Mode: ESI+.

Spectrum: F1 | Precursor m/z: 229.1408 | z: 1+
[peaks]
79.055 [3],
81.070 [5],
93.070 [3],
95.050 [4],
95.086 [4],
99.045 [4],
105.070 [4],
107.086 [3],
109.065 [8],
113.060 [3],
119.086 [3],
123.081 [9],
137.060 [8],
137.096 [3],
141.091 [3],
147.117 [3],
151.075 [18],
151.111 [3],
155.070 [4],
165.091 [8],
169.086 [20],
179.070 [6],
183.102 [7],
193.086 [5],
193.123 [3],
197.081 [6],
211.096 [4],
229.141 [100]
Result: Ion formula C10H22NaO4+; adduct and structure open. Another ion of the same compound would help confirm this. Elutes at 4.3 min.

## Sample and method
Study organism: Lingulodinium
Mass spectrometer: Q Exactive
Run details: method: positive mode; material: sea spray aerosol (PPL extracted); setting: coastal pier, red tide bloom
Project: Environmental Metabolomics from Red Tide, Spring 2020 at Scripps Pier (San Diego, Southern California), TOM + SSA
